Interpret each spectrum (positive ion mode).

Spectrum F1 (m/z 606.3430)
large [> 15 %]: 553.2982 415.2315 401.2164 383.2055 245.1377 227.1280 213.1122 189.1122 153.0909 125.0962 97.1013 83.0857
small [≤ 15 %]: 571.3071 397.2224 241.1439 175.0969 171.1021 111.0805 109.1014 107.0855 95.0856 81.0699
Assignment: Losses from the precursor: H2O + NH3 to 571.3071. Fragments with one fitting formula: 171.1021 C9H15O3+, 111.0805 C7H11O+, 109.1014 C8H13+, 107.0855 C8H11+, 97.1013 C7H13+, 95.0856 C7H11+, 83.0857 C6H11+, 81.0699 C6H9+. Retention 5.1 min.

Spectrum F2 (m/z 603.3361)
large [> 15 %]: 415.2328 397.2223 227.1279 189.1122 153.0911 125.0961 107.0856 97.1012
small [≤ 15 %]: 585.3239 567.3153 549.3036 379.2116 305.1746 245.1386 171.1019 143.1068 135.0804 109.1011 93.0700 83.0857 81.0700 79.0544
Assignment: Best ion formula, uncertain: C30H51O12+. Retention 5.2 min.
Peak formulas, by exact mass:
- 567.3153 C30H47O10+ (loss of 2 H2O)
- 415.2328 C21H35O8+ (loss of C9H16O4)
- 397.2223 C21H33O7+
- 379.2116 C21H31O6+
- 245.1386 C12H21O5+
- 227.1279 C12H19O4+
- 189.1122 C9H17O4+
- 171.1019 C9H15O3+
- 153.0911 C9H13O2+
- 143.1068 C8H15O2+
- 109.1011 C8H13+
- 107.0856 C8H11+
- 97.1012 C7H13+
- 93.0700 C7H9+
- 83.0857 C6H11+
- 81.0700 C6H9+
- 79.0544 C6H7+

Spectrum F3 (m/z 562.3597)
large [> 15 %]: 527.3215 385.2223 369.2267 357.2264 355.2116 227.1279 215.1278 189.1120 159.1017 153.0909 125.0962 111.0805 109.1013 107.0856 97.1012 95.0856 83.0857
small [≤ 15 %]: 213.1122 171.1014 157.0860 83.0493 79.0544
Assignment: Best ion formula, uncertain: C28H52NO10+. Retention 5.3 min.
Peak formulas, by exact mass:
- 527.3215 C28H47O9+ (loss of H2O + NH3)
- 385.2223 C20H33O7+ (loss of C8H19NO3)
- 369.2267 C20H33O6+ (loss of C8H19NO4)
- 357.2264 C19H33O6+
- 355.2116 C19H31O6+
- 227.1279 C12H19O4+
- 215.1278 C11H19O4+
- 213.1122 C11H17O4+
- 189.1120 C9H17O4+
- 171.1014 C9H15O3+
- 159.1017 C8H15O3+
- 157.0860 C8H13O3+
- 153.0909 C9H13O2+
- 111.0805 C7H11O+
- 109.1013 C8H13+
- 107.0856 C8H11+
- 97.1012 C7H13+
- 95.0856 C7H11+
- 83.0857 C6H11+
- 83.0493 C5H7O+
- 79.0544 C6H7+

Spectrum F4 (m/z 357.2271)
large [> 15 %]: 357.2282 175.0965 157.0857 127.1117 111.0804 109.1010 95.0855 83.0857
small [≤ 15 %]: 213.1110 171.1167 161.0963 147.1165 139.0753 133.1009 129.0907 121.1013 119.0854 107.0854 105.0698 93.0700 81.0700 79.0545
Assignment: Best ion formula, uncertain: C19H33O6+. A better scan would help confirm this. Retention 5.3 min.
Peak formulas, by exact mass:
- 357.2282 precursor
- 175.0965 C8H15O4+ (loss of C11H18O2)
- 171.1167 C13H15+ (loss of C6H18O6)
- 161.0963 C11H13O+ (loss of C8H20O5)
- 157.0857 C8H13O3+
- 147.1165 C11H15+
- 139.0753 C8H11O2+
- 129.0907 C7H13O2+
- 127.1117 C8H15O+
- 119.0854 C9H11+
- 111.0804 C7H11O+
- 109.1010 C8H13+
- 107.0854 C8H11+
- 105.0698 C8H9+
- 95.0855 C7H11+
- 93.0700 C7H9+
- 83.0857 C6H11+
- 81.0700 C6H9+
- 79.0545 C6H7+

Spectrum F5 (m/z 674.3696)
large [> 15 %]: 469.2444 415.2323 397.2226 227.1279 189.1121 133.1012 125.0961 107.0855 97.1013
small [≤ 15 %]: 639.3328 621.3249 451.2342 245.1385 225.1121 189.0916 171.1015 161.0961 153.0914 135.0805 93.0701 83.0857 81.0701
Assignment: Candidate ion formulas, none certain: C40H52NO8+, score 0.39. Losses from the precursor: H2O + NH3 to 639.3328. Fragments with one fitting formula: 171.1015 C9H15O3+, 153.0914 C9H13O2+, 107.0855 C8H11+, 97.1013 C7H13+, 93.0701 C7H9+, 83.0857 C6H11+, 81.0701 C6H9+. Retention 5.3 min.

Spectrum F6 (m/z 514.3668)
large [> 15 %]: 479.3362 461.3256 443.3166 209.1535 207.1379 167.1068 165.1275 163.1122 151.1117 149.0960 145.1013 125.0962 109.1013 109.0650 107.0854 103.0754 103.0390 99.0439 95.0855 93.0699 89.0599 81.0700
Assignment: Fragments with one fitting formula: 167.1068 C10H15O2+, 165.1275 C11H17O+, 163.1122 C11H15O+, 151.1117 C10H15O+, 149.0960 C10H13O+, 145.1013 C11H13+, 109.1013 C8H13+, 109.0650 C7H9O+, 107.0854 C8H11+, 103.0754 C5H11O2+, 103.0390 C4H7O3+, 99.0439 C5H7O2+, 95.0855 C7H11+, 93.0699 C7H9+, 89.0599 C4H9O2+, 81.0700 C6H9+. Commonly read as 89.0599 (polyethylene glycol unit), though other structures fit. Retention 5.2 min.

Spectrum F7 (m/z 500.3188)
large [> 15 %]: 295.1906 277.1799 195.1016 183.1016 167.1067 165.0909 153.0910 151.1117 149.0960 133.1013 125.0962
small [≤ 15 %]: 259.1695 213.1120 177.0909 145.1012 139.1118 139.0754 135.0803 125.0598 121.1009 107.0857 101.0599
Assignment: Fragments with one fitting formula: 153.0910 C9H13O2+, 151.1117 C10H15O+, 149.0960 C10H13O+, 145.1012 C11H13+, 139.1118 C9H15O+, 139.0754 C8H11O2+, 125.0598 C7H9O2+, 107.0857 C8H11+, 101.0599 C5H9O2+. Retention 5.1 min.

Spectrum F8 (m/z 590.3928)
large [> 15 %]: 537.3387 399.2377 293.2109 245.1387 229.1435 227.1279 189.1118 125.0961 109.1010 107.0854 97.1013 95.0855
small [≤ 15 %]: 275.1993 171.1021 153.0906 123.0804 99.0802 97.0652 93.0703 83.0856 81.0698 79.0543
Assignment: Fragments with one fitting formula: 171.1021 C9H15O3+, 109.1010 C8H13+, 107.0854 C8H11+, 99.0802 C6H11O+, 97.1013 C7H13+, 97.0652 C6H9O+, 95.0855 C7H11+, 93.0703 C7H9+, 83.0856 C6H11+, 81.0698 C6H9+, 79.0543 C6H7+. Retention 5.2 min.

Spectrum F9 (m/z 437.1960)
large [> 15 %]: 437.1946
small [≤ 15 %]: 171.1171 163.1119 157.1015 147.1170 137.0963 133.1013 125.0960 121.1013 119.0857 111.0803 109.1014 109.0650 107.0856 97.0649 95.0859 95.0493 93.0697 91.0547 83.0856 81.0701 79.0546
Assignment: Best ion formula, uncertain: C26H29O6+. Retention 5.2 min.
Peak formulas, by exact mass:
- 437.1946 precursor
- 171.1171 C13H15+
- 163.1119 C11H15O+
- 157.1015 C12H13+
- 147.1170 C11H15+
- 137.0963 C9H13O+
- 119.0857 C9H11+
- 111.0803 C7H11O+
- 109.1014 C8H13+
- 109.0650 C7H9O+
- 107.0856 C8H11+
- 97.0649 C6H9O+
- 95.0859 C7H11+
- 95.0493 C6H7O+
- 93.0697 C7H9+
- 91.0547 C7H7+
- 83.0856 C6H11+
- 81.0701 C6H9+
- 79.0546 C6H7+

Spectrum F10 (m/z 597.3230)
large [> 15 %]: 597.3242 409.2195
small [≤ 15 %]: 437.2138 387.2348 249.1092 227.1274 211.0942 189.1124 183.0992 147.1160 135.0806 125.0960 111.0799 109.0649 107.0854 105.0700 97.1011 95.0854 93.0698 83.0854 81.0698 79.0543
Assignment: Best ion formula, uncertain: C29H50NaO11+. Retention 5.1 min.
Peak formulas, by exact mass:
- 597.3242 precursor
- 437.2138 C21H34NaO8+ (loss of C8H16O3)
- 409.2195 C20H34NaO7+ (loss of C9H16O4)
- 387.2348 C18H36NaO7+
- 249.1092 C12H18NaO4+
- 227.1274 C12H19O4+
- 211.0942 C9H16NaO4+
- 189.1124 C9H17O4+
- 183.0992 C8H16NaO3+
- 147.1160 C11H15+
- 111.0799 C7H11O+
- 109.0649 C7H9O+
- 107.0854 C8H11+
- 105.0700 C8H9+
- 97.1011 C7H13+
- 95.0854 C7H11+
- 93.0698 C7H9+
- 83.0854 C6H11+
- 81.0698 C6H9+
- 79.0543 C6H7+

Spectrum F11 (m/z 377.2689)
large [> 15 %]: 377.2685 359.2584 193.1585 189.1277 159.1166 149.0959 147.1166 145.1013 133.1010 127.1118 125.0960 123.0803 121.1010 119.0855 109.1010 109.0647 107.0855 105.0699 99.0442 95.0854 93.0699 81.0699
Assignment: Best ion formula, uncertain: C23H37O4+. A better scan would help confirm this. Retention 5.2 min.
Peak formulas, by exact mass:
- 377.2685 precursor
- 359.2584 C23H35O3+ (loss of H2O)
- 193.1585 C13H21O+ (loss of C10H16O3)
- 189.1277 C13H17O+ (loss of C10H20O3)
- 159.1166 C12H15+
- 149.0959 C10H13O+
- 147.1166 C11H15+
- 145.1013 C11H13+
- 127.1118 C8H15O+
- 119.0855 C9H11+
- 109.1010 C8H13+
- 109.0647 C7H9O+
- 107.0855 C8H11+
- 105.0699 C8H9+
- 99.0442 C5H7O2+
- 95.0854 C7H11+
- 93.0699 C7H9+
- 81.0699 C6H9+

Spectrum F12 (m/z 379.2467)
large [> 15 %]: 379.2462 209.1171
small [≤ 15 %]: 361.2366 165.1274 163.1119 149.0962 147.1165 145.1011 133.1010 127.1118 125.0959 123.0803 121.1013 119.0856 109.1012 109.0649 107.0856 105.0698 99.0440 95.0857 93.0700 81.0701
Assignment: Likely formula C22H34O5 ([M+H]+, ion C22H35O5+). Retention 5.3 min.
Peak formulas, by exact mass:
- 379.2462 precursor
- 361.2366 C22H33O4+ (loss of H2O)
- 209.1171 C12H17O3+ (loss of C10H18O2)
- 165.1274 C11H17O+
- 163.1119 C11H15O+
- 149.0962 C10H13O+
- 147.1165 C11H15+
- 145.1011 C11H13+
- 127.1118 C8H15O+
- 119.0856 C9H11+
- 109.1012 C8H13+
- 109.0649 C7H9O+
- 107.0856 C8H11+
- 105.0698 C8H9+
- 99.0440 C5H7O2+
- 95.0857 C7H11+
- 93.0700 C7H9+
- 81.0701 C6H9+

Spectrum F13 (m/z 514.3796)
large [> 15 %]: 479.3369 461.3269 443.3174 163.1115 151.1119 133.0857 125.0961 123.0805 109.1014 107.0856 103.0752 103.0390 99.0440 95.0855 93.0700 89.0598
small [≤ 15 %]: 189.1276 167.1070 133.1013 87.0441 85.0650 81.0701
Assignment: Fragments with one fitting formula: 167.1070 C10H15O2+, 163.1115 C11H15O+, 151.1119 C10H15O+, 109.1014 C8H13+, 107.0856 C8H11+, 103.0752 C5H11O2+, 103.0390 C4H7O3+, 99.0440 C5H7O2+, 95.0855 C7H11+, 93.0700 C7H9+, 89.0598 C4H9O2+, 87.0441 C4H7O2+, 85.0650 C5H9O+, 81.0701 C6H9+. Commonly read as 89.0598 (polyethylene glycol unit), though other structures fit. Retention 5.2 min.

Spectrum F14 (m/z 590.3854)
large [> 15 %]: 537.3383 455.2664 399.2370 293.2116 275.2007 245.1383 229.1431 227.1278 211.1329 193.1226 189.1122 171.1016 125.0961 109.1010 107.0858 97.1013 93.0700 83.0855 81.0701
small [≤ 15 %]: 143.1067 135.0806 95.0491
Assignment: Candidate ion formulas, none certain: C37H52NO5+, score 0.22. Fragments with one fitting formula: 171.1016 C9H15O3+, 143.1067 C8H15O2+, 109.1010 C8H13+, 107.0858 C8H11+, 97.1013 C7H13+, 95.0491 C6H7O+, 93.0700 C7H9+, 83.0855 C6H11+, 81.0701 C6H9+. Retention 5.1 min.

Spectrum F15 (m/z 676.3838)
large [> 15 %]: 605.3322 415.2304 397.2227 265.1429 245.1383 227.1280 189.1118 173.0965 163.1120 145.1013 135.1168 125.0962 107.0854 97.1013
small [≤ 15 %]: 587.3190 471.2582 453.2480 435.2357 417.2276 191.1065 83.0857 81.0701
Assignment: Candidate ion formulas, none certain: C32H58N3O10S+, score 0.11. Fragments with one fitting formula: 163.1120 C11H15O+, 145.1013 C11H13+, 135.1168 C10H15+, 107.0854 C8H11+, 97.1013 C7H13+, 83.0857 C6H11+, 81.0701 C6H9+. Retention 5.1 min.

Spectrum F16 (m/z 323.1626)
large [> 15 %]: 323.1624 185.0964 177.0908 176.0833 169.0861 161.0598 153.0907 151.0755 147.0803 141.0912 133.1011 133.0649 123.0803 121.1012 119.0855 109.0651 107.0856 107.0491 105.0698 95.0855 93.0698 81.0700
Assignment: Candidate ion formulas, none certain: C14H28O6P+, score 0.08. Fragments with one fitting formula: 169.0861 C9H13O3+, 151.0755 C9H11O2+, 141.0912 C8H13O2+, 119.0855 C9H11+, 109.0651 C7H9O+, 107.0856 C8H11+, 107.0491 C7H7O+, 105.0698 C8H9+, 95.0855 C7H11+, 93.0698 C7H9+, 81.0700 C6H9+. Retention 5.3 min.

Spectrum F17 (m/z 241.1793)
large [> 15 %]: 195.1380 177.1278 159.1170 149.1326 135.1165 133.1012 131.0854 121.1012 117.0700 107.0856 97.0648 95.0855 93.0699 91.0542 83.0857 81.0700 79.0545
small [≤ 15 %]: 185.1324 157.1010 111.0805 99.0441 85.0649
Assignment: A weak lead: FA 12:2;O ethyl ester, C14H24O3, [M+H]+. Retention 5.1 min.
Peak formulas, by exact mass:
- 195.1380 C12H19O2+ (loss of C2H6O)
- 177.1278 C12H17O+ (loss of C2H8O2)
- 159.1170 C12H15+ (loss of C2H10O3)
- 157.1010 C12H13+ (loss of C2H12O3)
- 149.1326 C11H17+ (loss of C3H8O3)
- 135.1165 C10H15+ (loss of C4H10O3)
- 131.0854 C10H11+ (loss of C4H14O3)
- 117.0700 C9H9+ (loss of C5H16O3)
- 111.0805 C7H11O+ (loss of C7H14O2)
- 107.0856 C8H11+ (loss of C6H14O3)
- 99.0441 C5H7O2+ (loss of C9H18O)
- 97.0648 C6H9O+ (loss of C8H16O2)
- 95.0855 C7H11+ (loss of C7H14O3)
- 93.0699 C7H9+ (loss of C7H16O3)
- 91.0542 C7H7+ (loss of C7H18O3)
- 85.0649 C5H9O+ (loss of C9H16O2)
- 83.0857 C6H11+ (loss of C8H14O3)
- 81.0700 C6H9+ (loss of C8H16O3)
- 79.0545 C6H7+ (loss of C8H18O3)

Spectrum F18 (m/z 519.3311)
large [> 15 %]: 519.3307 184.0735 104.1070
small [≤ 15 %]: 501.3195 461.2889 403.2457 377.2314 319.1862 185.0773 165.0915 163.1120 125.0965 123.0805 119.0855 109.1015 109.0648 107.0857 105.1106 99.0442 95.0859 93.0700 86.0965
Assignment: Losses from the precursor: H2O to 501.3195. Fragments with one fitting formula: 165.0915 C10H13O2+, 163.1120 C11H15O+, 119.0855 C9H11+, 109.1015 C8H13+, 109.0648 C7H9O+, 107.0857 C8H11+, 104.1070 C5H14NO+, 99.0442 C5H7O2+, 95.0859 C7H11+, 93.0700 C7H9+, 86.0965 C5H12N+. Commonly read as 104.1070 (choline), though other structures fit. Retention 5.3 min.

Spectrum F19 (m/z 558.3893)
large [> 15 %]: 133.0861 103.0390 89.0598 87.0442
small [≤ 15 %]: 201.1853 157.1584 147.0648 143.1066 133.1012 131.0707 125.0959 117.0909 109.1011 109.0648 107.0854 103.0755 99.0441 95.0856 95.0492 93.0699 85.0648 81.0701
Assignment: Candidate ion formulas, none certain: C28H58NNaO6P+, score 0.16. Fragments with one fitting formula: 157.1584 C10H21O+, 143.1066 C8H15O2+, 131.0707 C6H11O3+, 117.0909 C6H13O2+, 109.1011 C8H13+, 109.0648 C7H9O+, 107.0854 C8H11+, 103.0755 C5H11O2+, 103.0390 C4H7O3+, 99.0441 C5H7O2+, 95.0856 C7H11+, 95.0492 C6H7O+, 93.0699 C7H9+, 89.0598 C4H9O2+, 87.0442 C4H7O2+, 85.0648 C5H9O+, 81.0701 C6H9+. Commonly read as 89.0598 (polyethylene glycol unit), though other structures fit. Retention 5.2 min.

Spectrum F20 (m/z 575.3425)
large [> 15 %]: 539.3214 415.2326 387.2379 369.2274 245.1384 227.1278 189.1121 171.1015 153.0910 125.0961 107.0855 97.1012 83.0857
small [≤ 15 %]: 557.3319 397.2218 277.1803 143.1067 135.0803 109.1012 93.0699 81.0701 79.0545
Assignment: Best ion formula, uncertain: C29H51O11+. Retention 5.1 min.
Peak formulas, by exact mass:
- 557.3319 C29H49O10+ (loss of H2O)
- 539.3214 C29H47O9+ (loss of 2 H2O)
- 415.2326 C21H35O8+ (loss of C8H16O3)
- 397.2218 C21H33O7+ (loss of C8H18O4)
- 387.2379 C20H35O7+ (loss of C9H16O4)
- 369.2274 C20H33O6+
- 245.1384 C12H21O5+
- 227.1278 C12H19O4+
- 189.1121 C9H17O4+
- 171.1015 C9H15O3+
- 153.0910 C9H13O2+
- 143.1067 C8H15O2+
- 107.0855 C8H11+
- 97.1012 C7H13+
- 93.0699 C7H9+
- 83.0857 C6H11+
- 81.0701 C6H9+
- 79.0545 C6H7+

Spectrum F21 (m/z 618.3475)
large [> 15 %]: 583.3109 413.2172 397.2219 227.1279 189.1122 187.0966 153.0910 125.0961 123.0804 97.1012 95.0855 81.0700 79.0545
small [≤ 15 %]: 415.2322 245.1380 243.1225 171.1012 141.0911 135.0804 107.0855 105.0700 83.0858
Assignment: Best ion formula, uncertain: C30H52NO12+. This ion alone may not settle the call. Retention 5.1 min.
Peak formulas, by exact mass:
- 583.3109 C30H47O11+ (loss of H2O + NH3)
- 415.2322 C21H35O8+
- 413.2172 C21H33O8+
- 397.2219 C21H33O7+
- 245.1380 C12H21O5+
- 243.1225 C12H19O5+
- 227.1279 C12H19O4+
- 189.1122 C9H17O4+
- 187.0966 C9H15O4+
- 171.1012 C9H15O3+
- 153.0910 C9H13O2+
- 141.0911 C8H13O2+
- 107.0855 C8H11+
- 105.0700 C8H9+
- 97.1012 C7H13+
- 95.0855 C7H11+
- 83.0858 C6H11+
- 81.0700 C6H9+
- 79.0545 C6H7+

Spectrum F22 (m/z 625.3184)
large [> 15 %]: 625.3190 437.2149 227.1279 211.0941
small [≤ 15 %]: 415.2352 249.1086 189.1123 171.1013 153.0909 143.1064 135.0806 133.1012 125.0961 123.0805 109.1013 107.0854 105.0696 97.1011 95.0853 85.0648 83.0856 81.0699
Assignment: Best ion formula, uncertain: C30H50NaO12+. Retention 5.2 min.
Peak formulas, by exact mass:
- 625.3190 precursor
- 437.2149 C21H34NaO8+ (loss of C9H16O4)
- 227.1279 C12H19O4+
- 211.0941 C9H16NaO4+
- 189.1123 C9H17O4+
- 171.1013 C9H15O3+
- 153.0909 C9H13O2+
- 109.1013 C8H13+
- 107.0854 C8H11+
- 105.0696 C8H9+
- 97.1011 C7H13+
- 83.0856 C6H11+
- 81.0699 C6H9+

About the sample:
Source given for the study: Homo sapiens
Acquired on: Q Exactive
Sample: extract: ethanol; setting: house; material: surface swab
Project: Homechem LCMS data
Keywords: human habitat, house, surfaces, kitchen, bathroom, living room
